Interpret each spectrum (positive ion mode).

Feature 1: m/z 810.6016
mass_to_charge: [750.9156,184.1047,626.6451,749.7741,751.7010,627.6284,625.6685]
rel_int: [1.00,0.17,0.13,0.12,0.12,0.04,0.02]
Ion formula C46H85NO8P+; adduct and structure open. A better scan would help confirm this. Much of the strong signal is not assigned to this ion. Eluted at 1249 s.

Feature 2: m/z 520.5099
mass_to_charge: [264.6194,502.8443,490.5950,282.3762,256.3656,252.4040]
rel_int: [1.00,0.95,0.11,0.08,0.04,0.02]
Ion formula C34H66NO2+; adduct and structure open. A better scan would help confirm this. Much of the strong signal is not assigned to this ion. Eluted at 1256 s.

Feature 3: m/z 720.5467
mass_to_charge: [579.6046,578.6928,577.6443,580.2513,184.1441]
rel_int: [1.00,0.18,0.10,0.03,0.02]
Tentative composition C39H77NO8P+. The selected precursor is its M+2 isotope peak. Eluted at 1261 s.

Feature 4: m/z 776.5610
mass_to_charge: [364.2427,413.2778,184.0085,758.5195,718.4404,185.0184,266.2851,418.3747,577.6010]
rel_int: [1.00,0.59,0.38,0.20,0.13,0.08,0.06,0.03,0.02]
Tentative composition C45H79NO7P+. A better scan would help confirm this. Eluted at 1261 s.

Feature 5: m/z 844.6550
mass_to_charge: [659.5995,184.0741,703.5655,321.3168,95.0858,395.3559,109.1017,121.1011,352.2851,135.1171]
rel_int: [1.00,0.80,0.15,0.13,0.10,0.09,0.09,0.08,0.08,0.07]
Small ions: 135.1171 C10H15+, 121.1011 C9H13+, 109.1017 C8H13+, 95.0858 C7H11+. No confident formula. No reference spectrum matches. Eluted at 1269 s.

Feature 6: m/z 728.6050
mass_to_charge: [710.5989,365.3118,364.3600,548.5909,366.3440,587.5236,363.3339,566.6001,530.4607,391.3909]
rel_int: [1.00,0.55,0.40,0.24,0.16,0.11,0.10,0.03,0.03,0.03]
Ion formula C42H82NO8+; adduct and structure open. Eluted at 1273 s.

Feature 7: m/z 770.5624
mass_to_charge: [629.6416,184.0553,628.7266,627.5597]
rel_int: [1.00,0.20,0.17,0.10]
Tentative composition C43H79NO8P+. The selected precursor is its M+2 isotope peak. Eluted at 1273 s.

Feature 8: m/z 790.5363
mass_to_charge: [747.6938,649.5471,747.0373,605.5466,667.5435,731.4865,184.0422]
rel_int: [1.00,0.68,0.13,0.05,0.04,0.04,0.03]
Tentative composition C43H78NNaO8P+. A better scan would help confirm this. Much of the strong signal is not assigned to this ion. Eluted at 1278 s.

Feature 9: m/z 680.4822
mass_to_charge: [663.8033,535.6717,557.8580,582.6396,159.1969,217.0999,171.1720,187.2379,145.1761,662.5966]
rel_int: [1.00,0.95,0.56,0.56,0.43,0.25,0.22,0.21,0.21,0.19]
Tentative composition C42H67NO4P+. This ion alone may not settle the call. Much of the strong signal is not assigned to this ion. Eluted at 1281 s.

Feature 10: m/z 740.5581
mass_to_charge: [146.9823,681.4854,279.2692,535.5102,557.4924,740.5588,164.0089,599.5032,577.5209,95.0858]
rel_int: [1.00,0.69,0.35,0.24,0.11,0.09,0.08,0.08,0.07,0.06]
annotation: ["C2H5NaO4P+","C37H71NaO7P+ (loss of C3H9N)","C19H35O+","C35H67O3+","C35H66NaO3+","precursor","C2H8NNaO4P+",null,"C37H69O4+","C7H11+"]
C40H80NNaO7P+; most likely C40H80NO7P as [M+Na]+. No structure assigned. Estimated probability 0.88. Eluted at 1284 s.

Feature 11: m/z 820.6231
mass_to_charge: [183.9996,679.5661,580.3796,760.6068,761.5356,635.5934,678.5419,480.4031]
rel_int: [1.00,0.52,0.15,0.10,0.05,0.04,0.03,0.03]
Tentative composition C48H87NO7P+. A better scan would help confirm this. Eluted at 1286 s.

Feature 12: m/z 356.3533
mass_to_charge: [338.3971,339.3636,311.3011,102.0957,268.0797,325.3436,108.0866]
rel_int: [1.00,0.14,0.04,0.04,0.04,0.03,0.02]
Tentative composition C22H46NO2+. Much of the strong signal is not assigned to this ion. Eluted at 1286 s.

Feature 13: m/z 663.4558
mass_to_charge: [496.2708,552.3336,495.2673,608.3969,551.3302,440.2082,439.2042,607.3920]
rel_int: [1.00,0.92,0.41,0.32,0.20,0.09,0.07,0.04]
Likely Tris(2,4-di-tert-butylphenyl)phosphate, CC(C)(C)c1ccc(OP(=O)(Oc2ccc(C(C)(C)C)cc2C(C)(C)C)Oc2ccc(C(C)(C)C)cc2C(C)(C)C)c(C(C)(C)C)c1 (C42H63O4P, [M+H]+). Eluted at 1289 s.

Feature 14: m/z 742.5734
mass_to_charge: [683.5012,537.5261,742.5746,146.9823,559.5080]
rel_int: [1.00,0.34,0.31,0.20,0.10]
annotation: ["C37H73NaO7P+ (loss of C3H9N)","C35H69O3+","precursor","C2H5NaO4P+","C35H68NaO3+"]
C40H82NNaO7P+; most likely C40H82NO7P as [M+Na]+. No structure assigned. Estimated probability 0.95. Eluted at 1298 s.

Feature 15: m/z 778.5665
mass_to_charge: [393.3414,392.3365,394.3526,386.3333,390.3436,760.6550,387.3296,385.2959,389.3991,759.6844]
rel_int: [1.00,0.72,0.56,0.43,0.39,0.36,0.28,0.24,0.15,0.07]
Tentative composition C45H79NO7P+. The selected precursor is its M+2 isotope peak. Eluted at 1299 s.

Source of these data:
Sample origin: Homo sapiens
Mass spectrometer: LTQ Orbitrap Velos
Preparation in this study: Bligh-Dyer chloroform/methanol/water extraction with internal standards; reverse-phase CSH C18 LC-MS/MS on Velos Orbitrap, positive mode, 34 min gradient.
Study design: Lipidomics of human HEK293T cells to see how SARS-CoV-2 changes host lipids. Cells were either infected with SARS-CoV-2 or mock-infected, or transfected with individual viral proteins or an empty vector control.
Run details: material: cells; strain: HEK293T; treatment: viral protein NSP5 plasmid; time: 48 h
Data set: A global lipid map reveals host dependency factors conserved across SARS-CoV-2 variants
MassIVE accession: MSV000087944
